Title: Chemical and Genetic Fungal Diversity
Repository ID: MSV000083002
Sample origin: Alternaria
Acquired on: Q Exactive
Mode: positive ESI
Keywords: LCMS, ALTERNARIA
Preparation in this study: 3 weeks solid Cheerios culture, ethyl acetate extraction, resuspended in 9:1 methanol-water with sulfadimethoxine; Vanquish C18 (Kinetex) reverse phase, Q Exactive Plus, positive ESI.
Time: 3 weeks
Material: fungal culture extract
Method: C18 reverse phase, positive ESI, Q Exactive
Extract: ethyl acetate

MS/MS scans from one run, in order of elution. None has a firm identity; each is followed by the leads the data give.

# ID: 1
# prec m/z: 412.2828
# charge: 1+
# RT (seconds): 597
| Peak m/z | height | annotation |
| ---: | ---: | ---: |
| 214.1067 | 100 |  |
| 182.1170 | 72 | C10H16NO2+ |
| 412.2831 | 56 | C26H38NO3+ (precursor) |
| 394.2727 | 26 | C26H36NO2+ (loss of H2O) |
| 170.1171 | 16 | C9H16NO2+ |
| 213.1631 | 15 | C16H21+ |
| 143.0851 | 11 | C11H11+ |
| 225.1631 | 10 | C17H21+ |
| 196.0962 | 9 | C10H14NO3+ |
| 231.1737 | 9 | C16H23O+ |
| 384.2886 | 9 | C25H38NO2+ (loss of CO) |
| 217.1942 | 9 | C16H25+ |
| 196.1328 | 7 | C11H18NO2+ |
| 215.1103 | 7 |  |
$$$$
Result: Ion formula C26H38NO3+; adduct and structure open.

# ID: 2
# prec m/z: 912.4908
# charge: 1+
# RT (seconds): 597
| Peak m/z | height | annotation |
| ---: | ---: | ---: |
| 484.2126 | 100 |  |
| 412.1558 | 82 |  |
| 502.2230 | 63 |  |
| 841.4396 | 50 |  |
| 912.4889 | 50 | C46H74NO17+ (precursor) |
| 309.2776 | 45 | C20H37O2+ |
| 501.2158 | 44 | C20H37O14+ |
| 525.2397 | 43 | C22H39NO13+• |
| 430.1659 | 34 |  |
| 410.1388 | 22 | C26H20NO4+ |
| 697.3106 | 21 | C30H51NO17+• |
| 485.2190 | 21 | C30H31NO5+• |
| 869.4698 | 19 |  |
| 842.4410 | 19 |  |
$$$$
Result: Ion formula probably C46H74NO17+. This ion alone may not settle the call.

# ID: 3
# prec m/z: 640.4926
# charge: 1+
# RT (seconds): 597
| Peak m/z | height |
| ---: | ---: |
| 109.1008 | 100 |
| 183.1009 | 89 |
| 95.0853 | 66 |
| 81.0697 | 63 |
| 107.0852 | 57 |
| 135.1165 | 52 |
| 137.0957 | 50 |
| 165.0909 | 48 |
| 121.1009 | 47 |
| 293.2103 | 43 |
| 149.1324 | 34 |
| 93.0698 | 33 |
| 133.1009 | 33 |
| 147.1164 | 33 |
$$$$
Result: Tentative formulas, best first: C40H66NO5+ (score 0.63, explains 100%). The first would be C40H62O5 as [M+NH4]+. Assuming C40H66NO5+: assigned ions: 293.2103 C18H29O3+, 183.1009 C10H15O3+, 165.0909 C10H13O2+, 149.1324 C11H17+, 147.1164 C11H15+, 137.0957 C9H13O+, 135.1165 C10H15+, 133.1009 C10H13+, 121.1009 C9H13+, 109.1008 C8H13+, 107.0852 C8H11+, 95.0853 C7H11+, 93.0698 C7H9+, 81.0697 C6H9+. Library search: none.

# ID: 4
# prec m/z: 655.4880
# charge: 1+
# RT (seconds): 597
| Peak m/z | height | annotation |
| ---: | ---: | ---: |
| 655.4872 | 100 | C39H68NaO6+ (precursor) |
| 119.0852 | 72 | C9H11+ |
| 109.1009 | 38 | C8H13+ |
| 467.3713 | 33 | C28H51O5+ |
| 383.2414 | 30 | C21H35O6+ |
| 120.0885 | 29 |  |
| 67.0541 | 16 | C5H7+ |
| 173.1169 | 14 | C9H17O3+ |
| 60.0444 | 9 |  |
| 95.0852 | 9 | C7H11+ |
| 319.2235 | 8 | C18H32NaO3+ |
| 81.0696 | 7 | C6H9+ |
| 71.0854 | 6 | C5H11+ |
| 375.2496 | 5 | C21H36NaO4+ |
$$$$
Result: Ion formula probably C39H68NaO6+.

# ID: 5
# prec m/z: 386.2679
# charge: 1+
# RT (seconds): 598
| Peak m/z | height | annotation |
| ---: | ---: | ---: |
| 214.1067 | 100 |  |
| 386.2673 | 77 | C24H36NO3+ (precursor) |
| 368.2570 | 56 | C24H34NO2+ (loss of H2O) |
| 170.1171 | 49 | C9H16NO2+ |
| 173.1319 | 31 | C13H17+ |
| 196.1327 | 27 | C11H18NO2+ |
| 191.1788 | 17 | C14H23+ |
| 175.1475 | 12 | C13H19+ |
| 369.2602 | 9 |  |
| 199.1475 | 9 | C15H19+ |
| 196.0961 | 8 | C10H14NO3+ |
| 95.0853 | 7 | C7H11+ |
| 215.1105 | 6 |  |
| 189.1634 | 6 | C14H21+ |
$$$$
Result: Likely formula C24H35NO3 ([M+H]+, ion C24H36NO3+).

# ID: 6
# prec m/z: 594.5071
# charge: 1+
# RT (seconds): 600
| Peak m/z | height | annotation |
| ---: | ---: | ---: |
| 194.1171 | 100 | C11H16NO2+ |
| 453.3058 | 52 |  |
| 81.0697 | 48 | C6H9+ |
| 114.0546 | 44 |  |
| 95.0853 | 41 | C7H11+ |
| 481.3001 | 32 |  |
| 67.0542 | 32 | C5H7+ |
| 157.0967 | 30 |  |
| 109.1009 | 28 | C8H13+ |
| 439.2901 | 25 |  |
| 58.0652 | 23 |  |
| 123.1164 | 22 | C9H15+ |
| 279.2313 | 19 | C18H31O2+ |
| 86.0597 | 15 |  |
$$$$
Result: Ion formula probably C36H68NO5+. This scan alone may not settle the call.

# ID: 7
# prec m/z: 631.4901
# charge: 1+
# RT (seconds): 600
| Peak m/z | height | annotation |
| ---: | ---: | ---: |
| 277.2154 | 100 | C18H29O2+ |
| 179.1425 | 95 | C12H19O+ |
| 81.0697 | 95 | C6H9+ |
| 95.0852 | 75 | C7H11+ |
| 99.0801 | 67 | C6H11O+ |
| 93.0696 | 64 | C7H9+ |
| 71.0854 | 63 | C5H11+ |
| 135.1164 | 56 | C10H15+ |
| 337.2724 | 54 | C21H37O3+ |
| 613.4771 | 53 |  |
| 121.1006 | 52 | C9H13+ |
| 67.0542 | 52 | C5H7+ |
| 107.0852 | 41 | C8H11+ |
| 69.0698 | 39 | C5H9+ |
$$$$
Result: Ion formula probably C39H67O6+.

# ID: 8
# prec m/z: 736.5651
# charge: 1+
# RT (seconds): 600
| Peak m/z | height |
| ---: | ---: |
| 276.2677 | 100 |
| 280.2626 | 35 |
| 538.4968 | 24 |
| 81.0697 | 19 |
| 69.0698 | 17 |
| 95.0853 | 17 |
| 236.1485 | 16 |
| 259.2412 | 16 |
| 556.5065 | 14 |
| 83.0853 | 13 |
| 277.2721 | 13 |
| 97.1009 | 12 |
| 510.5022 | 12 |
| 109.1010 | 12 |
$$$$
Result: Fragments with one fitting formula: 109.1010 C8H13+, 97.1009 C7H13+, 95.0853 C7H11+, 83.0853 C6H11+, 81.0697 C6H9+, 69.0698 C5H9+. Tentative formulas, best first: C50H74NO3+ (score 0.12, explains 91%). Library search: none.

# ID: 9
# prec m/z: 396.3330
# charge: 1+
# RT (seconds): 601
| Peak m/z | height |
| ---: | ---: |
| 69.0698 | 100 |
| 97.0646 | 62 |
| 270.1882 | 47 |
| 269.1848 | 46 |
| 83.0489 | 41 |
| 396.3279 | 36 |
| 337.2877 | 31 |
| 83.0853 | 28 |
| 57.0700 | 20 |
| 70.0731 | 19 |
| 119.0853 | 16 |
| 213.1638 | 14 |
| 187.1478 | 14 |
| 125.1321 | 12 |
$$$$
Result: Fragments with one fitting formula: 125.1321 C9H17+, 119.0853 C9H11+, 97.0646 C6H9O+, 83.0853 C6H11+, 83.0489 C5H7O+, 69.0698 C5H9+, 57.0700 C4H9+. No formula scored well. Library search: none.

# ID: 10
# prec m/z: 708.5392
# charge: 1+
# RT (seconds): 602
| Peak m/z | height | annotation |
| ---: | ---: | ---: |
| 409.2570 | 100 | C23H37O6+ |
| 109.1009 | 70 | C8H13+ |
| 493.3873 | 63 | C30H53O5+ |
| 519.4030 | 62 | C32H55O5+ |
| 135.1165 | 54 | C10H15+ |
| 67.0542 | 53 | C5H7+ |
| 95.0853 | 40 | C7H11+ |
| 93.0697 | 26 | C7H9+ |
| 81.0697 | 26 | C6H9+ |
| 107.0853 | 23 | C8H11+ |
| 173.1168 | 22 | C9H17O3+ |
| 153.1269 | 20 | C10H17O+ |
| 121.1008 | 19 | C9H13+ |
| 227.1998 | 19 | C14H27O2+ |
$$$$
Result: Ion formula probably C41H74NO8+.

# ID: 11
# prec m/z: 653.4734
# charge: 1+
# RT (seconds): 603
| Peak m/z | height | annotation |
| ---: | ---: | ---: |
| 653.4722 | 100 | C39H66NaO6+ (precursor) |
| 119.0852 | 38 | C9H11+ |
| 317.2076 | 34 | C18H30NaO3+ |
| 373.2331 | 7 | C21H34NaO4+ |
| 318.2108 | 4 |  |
| 81.0697 | 3 | C6H9+ |
| 95.0853 | 3 | C7H11+ |
| 337.2727 | 2 | C21H37O3+ |
| 109.1009 | 2 | C8H13+ |
| 120.0882 | 2 |  |
| 69.0700 | 2 | C5H9+ |
| 453.3062 | 1 |  |
| 83.0853 | 1 |  |
| 67.0542 | 1 |  |
$$$$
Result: Likely formula C39H66O6 ([M+Na]+, ion C39H66NaO6+).

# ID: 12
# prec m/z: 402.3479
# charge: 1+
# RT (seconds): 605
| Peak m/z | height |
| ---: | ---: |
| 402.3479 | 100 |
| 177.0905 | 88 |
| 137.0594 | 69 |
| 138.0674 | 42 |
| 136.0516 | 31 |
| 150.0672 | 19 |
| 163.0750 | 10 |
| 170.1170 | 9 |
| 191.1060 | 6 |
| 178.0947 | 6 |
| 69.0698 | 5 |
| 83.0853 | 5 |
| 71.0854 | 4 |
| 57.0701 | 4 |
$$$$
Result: Fragments with one fitting formula: 170.1170 C9H16NO2+, 137.0594 C8H9O2+, 83.0853 C6H11+, 69.0698 C5H9+. Tentative formulas, best first: C23H49NO2P+ (score 0.12, explains 96%). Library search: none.

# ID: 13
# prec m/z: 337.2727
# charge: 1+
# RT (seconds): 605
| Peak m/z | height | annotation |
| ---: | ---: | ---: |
| 337.2724 | 100 | C21H37O3+ (precursor) |
| 81.0697 | 74 | C6H9+ |
| 95.0853 | 74 | C7H11+ |
| 67.0542 | 57 | C5H7+ |
| 69.0698 | 45 | C5H9+ |
| 109.1009 | 38 | C8H13+ |
| 83.0853 | 36 | C6H11+ |
| 55.0544 | 28 | C4H7+ |
| 231.9543 | 25 |  |
| 57.0337 | 25 | C3H5O+ |
| 97.1010 | 20 | C7H13+ |
| 93.0697 | 20 | C7H9+ |
| 123.1166 | 19 | C9H15+ |
| 121.1009 | 18 | C9H13+ |
$$$$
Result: Tentatively the lipid MG 18:2 (C21H38O4, [M+H-H2O]+).

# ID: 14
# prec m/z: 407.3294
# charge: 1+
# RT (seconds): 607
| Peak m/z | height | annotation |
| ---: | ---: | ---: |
| 407.3294 | 100 | C29H43O+ (precursor) |
| 69.0698 | 84 | C5H9+ |
| 83.0853 | 44 | C6H11+ |
| 154.0494 | 11 |  |
| 268.1814 | 10 | C19H24O+• |
| 210.1119 | 8 |  |
| 57.0700 | 6 | C4H9+ |
| 81.0696 | 5 | C6H9+ |
| 123.1164 | 4 | C9H15+ |
| 139.1478 | 4 | C10H19+ |
| 97.1009 | 3 |  |
| 269.1871 | 3 |  |
| 55.0544 | 3 |  |
| 241.1579 | 2 |  |
$$$$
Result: Ion formula probably C29H43O+.
Possible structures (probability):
  CC(=CC(C)C1CCC2=C3C=CC4=CC(=O)CCC4(C)C3CCC21C)C(C)C(C)C as [M+H]+ 0.40
  stigmasta-4,6,8(14),22-tetraen-3-one, CCC(C=CC(C)C1CCC2=C3C=CC4=CC(=O)CCC4(C)C3CCC21C)C(C)C as [M+H]+ 0.05
  COC1C=C2C(=CCC3(C)C2CCC3C(C)C=CC(C)C(C)C)C2(C)CCC(O)CC12O as [M+H-2H2O]+ 0.04
  not listed 0.51

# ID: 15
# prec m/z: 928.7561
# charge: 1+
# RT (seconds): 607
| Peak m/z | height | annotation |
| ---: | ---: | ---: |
| 81.0697 | 100 | C6H9+ |
| 95.0853 | 85 | C7H11+ |
| 67.0542 | 77 | C5H7+ |
| 93.0696 | 52 | C7H9+ |
| 109.1009 | 51 | C8H13+ |
| 599.5017 | 48 | C39H67O4+ |
| 613.4797 | 45 | C39H65O5+ |
| 121.1007 | 37 | C9H13+ |
| 275.1997 | 35 | C18H27O2+ |
| 277.2154 | 35 | C18H29O2+ |
| 107.0853 | 33 | C8H11+ |
| 133.1009 | 32 | C10H13+ |
| 69.0698 | 29 | C5H9+ |
| 79.0540 | 28 | C6H7+ |
$$$$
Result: Ion formula probably C57H102NO8+.

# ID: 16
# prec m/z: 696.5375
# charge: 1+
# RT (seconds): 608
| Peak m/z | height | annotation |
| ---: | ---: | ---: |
| 423.2728 | 100 | C24H39O6+ |
| 109.1009 | 86 | C8H13+ |
| 67.0542 | 61 | C5H7+ |
| 467.3715 | 55 | C28H51O5+ |
| 507.4028 | 51 | C31H55O5+ |
| 81.0697 | 43 | C6H9+ |
| 149.1321 | 33 | C11H17+ |
| 173.1167 | 29 | C9H17O3+ |
| 95.0853 | 27 | C7H11+ |
| 93.0697 | 22 | C7H9+ |
| 83.0853 | 21 | C6H11+ |
| 57.0700 | 17 | C4H9+ |
| 71.0854 | 16 | C5H11+ |
| 195.1375 | 16 | C12H19O2+ |
$$$$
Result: Ion formula probably C40H74NO8+.

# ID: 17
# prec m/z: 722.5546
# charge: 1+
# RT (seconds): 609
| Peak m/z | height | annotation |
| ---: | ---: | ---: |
| 423.2727 | 100 | C24H39O6+ |
| 109.1009 | 83 | C8H13+ |
| 493.3873 | 73 | C30H53O5+ |
| 533.4185 | 65 | C33H57O5+ |
| 67.0542 | 62 | C5H7+ |
| 81.0697 | 45 | C6H9+ |
| 163.0385 | 30 | C9H7O3+ |
| 173.1168 | 29 | C9H17O3+ |
| 95.0852 | 28 | C7H11+ |
| 149.1321 | 28 | C11H17+ |
| 93.0697 | 26 | C7H9+ |
| 83.0853 | 24 | C6H11+ |
| 121.1008 | 19 | C9H13+ |
| 69.0698 | 18 | C5H9+ |
$$$$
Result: Ion formula probably C42H76NO8+.

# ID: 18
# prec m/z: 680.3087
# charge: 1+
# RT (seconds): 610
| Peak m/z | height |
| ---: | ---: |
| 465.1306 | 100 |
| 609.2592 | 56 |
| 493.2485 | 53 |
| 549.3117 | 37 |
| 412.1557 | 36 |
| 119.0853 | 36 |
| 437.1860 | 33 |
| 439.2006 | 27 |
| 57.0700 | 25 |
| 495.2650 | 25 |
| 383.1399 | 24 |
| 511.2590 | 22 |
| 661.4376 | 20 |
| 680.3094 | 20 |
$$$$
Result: Fragments with one fitting formula: 119.0853 C9H11+, 57.0700 C4H9+. No formula scored well. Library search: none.

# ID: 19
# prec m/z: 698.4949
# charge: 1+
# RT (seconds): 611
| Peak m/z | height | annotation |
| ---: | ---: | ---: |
| 119.0852 | 100 | C9H11+ |
| 306.2779 | 18 | C20H36NO+ |
| 95.0853 | 16 | C7H11+ |
| 57.0700 | 16 | C4H9+ |
| 71.0854 | 13 | C5H11+ |
| 413.3259 | 13 | C24H45O5+ |
| 109.1008 | 13 | C8H13+ |
| 135.0800 | 12 | C9H11O+ |
| 81.0696 | 12 | C6H9+ |
| 267.2675 | 11 | C18H35O+ |
| 111.0437 | 10 | C6H7O2+ |
| 97.1009 | 9 | C7H13+ |
| 85.1009 | 9 | C6H13+ |
| 107.0852 | 8 | C8H11+ |
$$$$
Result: Likely formula C42H64O7 ([M+NH4]+, ion C42H68NO7+). This scan alone may not settle the call.
Possible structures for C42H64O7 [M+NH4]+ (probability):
  CCCCCCCCCCCCCCCCCC(=O)OCC(O)C1OC(c2ccc(C)c(C)c2)OC2COC(c3ccc(C)c(C)c3)OC21 0.38
  not listed 0.62

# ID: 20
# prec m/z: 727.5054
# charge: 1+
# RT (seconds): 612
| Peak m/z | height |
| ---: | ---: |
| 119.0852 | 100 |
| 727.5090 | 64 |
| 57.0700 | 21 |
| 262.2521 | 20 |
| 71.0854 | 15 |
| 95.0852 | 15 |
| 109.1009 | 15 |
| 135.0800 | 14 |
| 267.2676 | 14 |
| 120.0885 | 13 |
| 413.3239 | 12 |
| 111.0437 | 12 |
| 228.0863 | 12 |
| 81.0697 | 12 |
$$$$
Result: Fragments with one fitting formula: 135.0800 C9H11O+, 119.0852 C9H11+, 111.0437 C6H7O2+, 109.1009 C8H13+, 95.0852 C7H11+, 81.0697 C6H9+, 71.0854 C5H11+, 57.0700 C4H9+. Tentative formulas, best first: C37H72N2NaO10+ (score 0.21, explains 100%). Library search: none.

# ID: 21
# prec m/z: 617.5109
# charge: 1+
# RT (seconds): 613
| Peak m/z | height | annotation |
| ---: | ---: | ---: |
| 617.5115 | 100 | C39H69O5+ (precursor) |
| 81.0697 | 69 | C6H9+ |
| 95.0853 | 66 | C7H11+ |
| 109.1009 | 40 | C8H13+ |
| 67.0542 | 40 | C5H7+ |
| 121.1008 | 33 | C9H13+ |
| 69.0697 | 33 | C5H9+ |
| 83.0853 | 32 | C6H11+ |
| 93.0697 | 32 | C7H9+ |
| 135.1165 | 31 | C10H15+ |
| 261.2206 | 29 | C18H29O+ |
| 107.0853 | 26 | C8H11+ |
| 339.2886 | 23 | C21H39O3+ |
| 97.1009 | 22 | C7H13+ |
$$$$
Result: Ion formula probably C39H69O5+.

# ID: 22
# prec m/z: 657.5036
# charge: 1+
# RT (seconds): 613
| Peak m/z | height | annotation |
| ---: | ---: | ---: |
| 657.5029 | 100 | C39H70NaO6+ (precursor) |
| 319.2231 | 10 | C18H32NaO3+ |
| 375.2491 | 8 | C21H36NaO4+ |
| 339.2887 | 3 | C21H39O3+ |
| 81.0698 | 3 | C6H9+ |
| 376.2528 | 3 |  |
| 109.1009 | 3 | C8H13+ |
| 320.2263 | 2 |  |
| 83.0852 | 2 | C6H11+ |
| 95.0853 | 2 | C7H11+ |
| 301.2127 | 2 | C18H30NaO2+ |
| 67.0542 | 2 | C5H7+ |
| 60.0444 | 2 |  |
| 121.1006 | 2 | C9H13+ |
$$$$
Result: Ion formula probably C39H70NaO6+.

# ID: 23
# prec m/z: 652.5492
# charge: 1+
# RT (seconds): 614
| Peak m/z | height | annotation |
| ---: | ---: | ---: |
| 81.0696 | 100 | C6H9+ |
| 95.0852 | 98 | C7H11+ |
| 339.2882 | 92 | C21H39O3+ |
| 109.1008 | 90 | C8H13+ |
| 67.0541 | 90 | C5H7+ |
| 93.0695 | 48 | C7H9+ |
| 335.2568 | 47 | C21H35O3+ |
| 121.1007 | 47 | C9H13+ |
| 135.1164 | 43 | C10H15+ |
| 69.0697 | 43 | C5H9+ |
| 83.0852 | 42 | C6H11+ |
| 261.2204 | 40 | C18H29O+ |
| 71.0854 | 39 | C5H11+ |
| 57.0700 | 37 | C4H9+ |
$$$$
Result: Ion formula probably C39H74NO6+.

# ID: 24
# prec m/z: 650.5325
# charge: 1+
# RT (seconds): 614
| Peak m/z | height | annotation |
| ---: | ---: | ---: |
| 337.2726 | 100 | C21H37O3+ |
| 81.0696 | 68 | C6H9+ |
| 95.0852 | 62 | C7H11+ |
| 615.4949 | 55 | C39H67O5+ (loss of H2O + NH3) |
| 353.2675 | 44 | C21H37O4+ |
| 67.0542 | 40 | C5H7+ |
| 109.1009 | 34 | C8H13+ |
| 279.2313 | 30 | C18H31O2+ |
| 99.0802 | 29 | C6H11O+ |
| 261.2204 | 26 | C18H29O+ |
| 71.0854 | 26 | C5H11+ |
| 69.0697 | 23 | C5H9+ |
| 147.1164 | 22 | C11H15+ |
| 121.1008 | 22 | C9H13+ |
$$$$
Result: Ion formula probably C39H72NO6+.

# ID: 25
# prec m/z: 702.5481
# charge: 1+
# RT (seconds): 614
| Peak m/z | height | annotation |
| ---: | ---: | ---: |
| 397.2568 | 100 |  |
| 109.1009 | 95 | C8H13+ |
| 467.3714 | 64 | C28H51O5+ |
| 67.0542 | 47 | C5H7+ |
| 481.3871 | 44 | C29H53O5+ |
| 71.0490 | 42 | C4H7O+ |
| 173.1167 | 21 | C9H17O3+ |
| 95.0852 | 16 | C7H11+ |
| 137.0958 | 15 | C9H13O+ |
| 119.0853 | 13 | C9H11+ |
| 57.0700 | 12 | C4H9+ |
| 71.0854 | 11 | C5H11+ |
| 398.2603 | 11 |  |
| 81.0696 | 11 | C6H9+ |
$$$$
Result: Likely formula C39H72O9 ([M+NH4]+, ion C39H76NO9+).

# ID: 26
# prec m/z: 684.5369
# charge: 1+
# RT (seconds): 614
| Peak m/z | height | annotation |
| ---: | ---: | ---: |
| 109.1009 | 100 | C8H13+ |
| 383.2413 | 87 | C21H35O6+ |
| 495.4026 | 83 | C30H55O5+ |
| 67.0541 | 48 | C5H7+ |
| 173.1167 | 40 | C9H17O3+ |
| 95.0852 | 16 | C7H11+ |
| 103.0386 | 15 | C4H7O3+ |
| 60.0444 | 15 |  |
| 57.0700 | 14 | C4H9+ |
| 71.0854 | 14 | C5H11+ |
| 496.4063 | 14 |  |
| 282.2781 | 13 | C18H36NO+ |
| 81.0697 | 13 | C6H9+ |
| 666.6353 | 12 |  |
$$$$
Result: Ion formula probably C39H74NO8+.

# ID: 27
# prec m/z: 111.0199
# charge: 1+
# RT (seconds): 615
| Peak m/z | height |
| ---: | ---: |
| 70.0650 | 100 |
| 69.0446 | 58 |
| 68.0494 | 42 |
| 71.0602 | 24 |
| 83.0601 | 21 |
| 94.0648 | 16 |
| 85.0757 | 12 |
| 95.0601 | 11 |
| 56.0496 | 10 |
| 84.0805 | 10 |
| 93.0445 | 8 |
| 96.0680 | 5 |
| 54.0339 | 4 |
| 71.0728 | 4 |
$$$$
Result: No formula scored well. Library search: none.

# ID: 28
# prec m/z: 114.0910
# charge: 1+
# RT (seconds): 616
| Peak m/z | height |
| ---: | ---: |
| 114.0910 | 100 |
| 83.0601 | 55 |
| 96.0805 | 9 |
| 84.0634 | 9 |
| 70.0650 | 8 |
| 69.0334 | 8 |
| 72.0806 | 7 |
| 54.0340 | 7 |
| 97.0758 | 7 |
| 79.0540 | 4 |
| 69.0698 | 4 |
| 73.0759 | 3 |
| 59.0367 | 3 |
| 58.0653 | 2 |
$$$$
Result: Likely formula C6H11NO ([M+H]+, ion C6H12NO+).

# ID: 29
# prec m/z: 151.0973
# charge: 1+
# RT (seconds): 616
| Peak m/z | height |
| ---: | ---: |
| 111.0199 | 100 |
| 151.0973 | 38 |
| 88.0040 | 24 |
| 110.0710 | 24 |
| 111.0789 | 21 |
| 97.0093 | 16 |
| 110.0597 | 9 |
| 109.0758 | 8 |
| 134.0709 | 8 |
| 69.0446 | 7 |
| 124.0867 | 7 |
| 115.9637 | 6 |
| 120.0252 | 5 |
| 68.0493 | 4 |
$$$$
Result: Ion formula probably C7H11N4+. Much of the strong signal is not assigned to this ion.
